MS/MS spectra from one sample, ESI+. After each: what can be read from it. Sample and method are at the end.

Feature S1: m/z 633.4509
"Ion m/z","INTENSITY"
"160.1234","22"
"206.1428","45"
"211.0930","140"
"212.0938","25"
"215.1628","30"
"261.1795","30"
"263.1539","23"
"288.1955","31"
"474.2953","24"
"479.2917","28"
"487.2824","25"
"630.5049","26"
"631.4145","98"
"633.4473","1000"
Ion formula probably C39H62NaO5+. This ion alone may not settle the call. tR 523 s.

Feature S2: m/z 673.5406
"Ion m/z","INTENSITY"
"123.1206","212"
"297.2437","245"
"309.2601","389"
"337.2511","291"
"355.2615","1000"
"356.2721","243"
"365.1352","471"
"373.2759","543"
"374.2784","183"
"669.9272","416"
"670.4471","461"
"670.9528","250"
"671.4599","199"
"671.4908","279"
Tentatively CCCCCCCCC=CCCCCCCCC(=O)OC1CCC2(C)C(C1)CC(O)C1C2CC(O)C2(C)C(C(C)CCC(=O)O)CCC12 or a related isomer (C42H72O6, [M+H]+). tR 519 s.

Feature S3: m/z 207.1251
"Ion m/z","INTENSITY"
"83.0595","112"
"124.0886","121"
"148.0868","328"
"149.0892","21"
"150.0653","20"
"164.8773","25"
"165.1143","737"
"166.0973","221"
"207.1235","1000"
C10H15N4O+; most likely C10H14N4O as [M+H]+. No structure assigned. Estimated probability 0.81. tR 519 s.
Peak formulas, by exact mass: 83.0595 = C4H7N2+ | 148.0868 = C8H10N3+ | 166.0973 = C8H12N3O+ | 207.1235 = precursor

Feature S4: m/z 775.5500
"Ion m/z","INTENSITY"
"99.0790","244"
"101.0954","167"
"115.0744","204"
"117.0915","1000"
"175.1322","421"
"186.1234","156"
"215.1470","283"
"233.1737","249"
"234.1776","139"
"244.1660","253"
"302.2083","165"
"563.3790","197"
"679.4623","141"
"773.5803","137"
Small ions: 117.0915 C6H13O2+. No formula scored well. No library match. tR 515 s.

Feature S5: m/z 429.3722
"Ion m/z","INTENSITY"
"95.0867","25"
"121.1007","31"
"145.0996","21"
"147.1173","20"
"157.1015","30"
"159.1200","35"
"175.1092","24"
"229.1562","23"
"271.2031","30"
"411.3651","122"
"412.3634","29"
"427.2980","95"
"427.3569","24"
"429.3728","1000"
Ion formula probably C29H49O2+. tR 509 s.

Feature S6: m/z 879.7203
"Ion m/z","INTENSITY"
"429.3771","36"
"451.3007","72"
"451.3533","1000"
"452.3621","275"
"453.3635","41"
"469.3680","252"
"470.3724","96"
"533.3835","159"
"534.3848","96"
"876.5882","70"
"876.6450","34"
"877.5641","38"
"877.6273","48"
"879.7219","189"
Ion formula probably C58H96NaO4+. Estimated probability 0.88. tR 512 s.
Peak formulas, by exact mass: 451.3007 = C33H39O+ | 451.3533 = C29H48NaO2+ | 469.3680 = C31H49O3+ | 879.7219 = precursor

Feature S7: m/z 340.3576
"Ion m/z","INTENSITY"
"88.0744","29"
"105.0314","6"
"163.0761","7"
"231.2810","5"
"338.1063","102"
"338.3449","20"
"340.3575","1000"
Ion formula C22H46NO+; adduct and structure open. A better scan would help confirm this. tR 514 s.

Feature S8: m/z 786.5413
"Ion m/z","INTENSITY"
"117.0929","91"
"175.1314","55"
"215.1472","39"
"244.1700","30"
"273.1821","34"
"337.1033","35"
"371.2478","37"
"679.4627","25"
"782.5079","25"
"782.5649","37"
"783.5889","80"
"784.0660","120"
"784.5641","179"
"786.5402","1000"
Ion formula probably C46H77NO7P+. A better scan would help confirm this. tR 511 s.

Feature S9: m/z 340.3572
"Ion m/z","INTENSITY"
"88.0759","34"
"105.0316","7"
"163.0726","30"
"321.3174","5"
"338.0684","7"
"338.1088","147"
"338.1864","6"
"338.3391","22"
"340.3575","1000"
Ion formula C22H46NO+; adduct and structure open. A better scan would help confirm this. tR 513 s.

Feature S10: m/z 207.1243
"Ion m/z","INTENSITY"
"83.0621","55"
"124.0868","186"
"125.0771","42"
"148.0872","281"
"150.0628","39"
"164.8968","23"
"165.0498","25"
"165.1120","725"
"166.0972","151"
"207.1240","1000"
Ion formula C10H15N4O+; adduct and structure open. A better scan would help confirm this. tR 510 s.

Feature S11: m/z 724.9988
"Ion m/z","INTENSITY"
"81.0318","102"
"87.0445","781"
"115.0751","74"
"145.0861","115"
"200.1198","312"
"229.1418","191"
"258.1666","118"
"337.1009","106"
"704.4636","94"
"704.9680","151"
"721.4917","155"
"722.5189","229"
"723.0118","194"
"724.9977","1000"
Small ions: 145.0861 C7H13O3+, 115.0751 C6H11O2+, 87.0445 C4H7O2+. No formula scored well. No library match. tR 517 s.

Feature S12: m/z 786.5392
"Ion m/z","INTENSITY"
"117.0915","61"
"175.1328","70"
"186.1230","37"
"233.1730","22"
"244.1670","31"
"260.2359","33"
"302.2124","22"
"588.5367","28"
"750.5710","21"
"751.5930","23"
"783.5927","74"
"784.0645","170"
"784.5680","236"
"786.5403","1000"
Ion formula probably C46H77NO7P+. A better scan would help confirm this. tR 512 s.

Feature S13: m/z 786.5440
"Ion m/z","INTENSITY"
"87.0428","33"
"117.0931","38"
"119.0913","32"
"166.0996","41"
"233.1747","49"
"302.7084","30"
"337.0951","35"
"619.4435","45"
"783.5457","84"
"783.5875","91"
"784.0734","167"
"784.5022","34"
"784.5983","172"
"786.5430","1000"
Ion formula probably C46H77NO7P+. A better scan would help confirm this. tR 510 s.

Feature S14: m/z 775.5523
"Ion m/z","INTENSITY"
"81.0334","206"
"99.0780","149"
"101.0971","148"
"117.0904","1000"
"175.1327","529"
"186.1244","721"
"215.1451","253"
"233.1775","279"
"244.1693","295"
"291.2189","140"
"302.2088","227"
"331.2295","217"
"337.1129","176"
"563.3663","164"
Small ions: 81.0334 C5H5O+. No formula scored well. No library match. tR 513 s.

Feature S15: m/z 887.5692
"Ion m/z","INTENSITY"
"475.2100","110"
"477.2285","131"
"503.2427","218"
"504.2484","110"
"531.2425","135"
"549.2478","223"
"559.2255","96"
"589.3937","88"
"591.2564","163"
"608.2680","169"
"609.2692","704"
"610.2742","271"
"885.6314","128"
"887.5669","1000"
Ion formula probably C55H75N4O6+. Estimated probability 0.65. tR 508 s.
Structure candidates for C55H74N4O6 [M+H]+, most likely first: Bacteriochlorophyll B, CC=C1c2cc3[nH]c4c(c3C)C(=O)C(C(=O)OC)c4c3nc(cc4[nH]c(cc(n2)C1C)c(C(C)=O)c4C)C(C)C3CCC(=O)OCC=C(C)CCCC(C)CCCC(C)CCCC(C)C (0.20) | C=Cc1c2[nH]c(c1C)C=C1NC(=C3c4[nH]c(c(C)c4C(=O)C3C(=O)OC)C=c3[nH]c(c(C=O)c3CC)=C2)C(CCC(=O)OCC=C(C)CCCC(C)CCCC(C)CCCC(C)C)C1C (0.06) | not listed (0.74)
Peak formulas, by exact mass: 477.2285 = C30H29N4O2+ | 504.2484 = C29H34N3O5+ | 549.2478 = C33H33N4O4+ | 589.3937 = C32H53N4O6+ | 591.2564 = C35H35N4O5+ | 609.2692 = C35H37N4O6+ | 887.5669 = precursor

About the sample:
Species: Homo sapiens
Instrument: maXis
Preparation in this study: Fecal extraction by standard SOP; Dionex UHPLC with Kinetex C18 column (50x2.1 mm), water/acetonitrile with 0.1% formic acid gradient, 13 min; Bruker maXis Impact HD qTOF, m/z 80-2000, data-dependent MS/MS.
Run details: material: feces
Data set: Danone fermentation study
Repository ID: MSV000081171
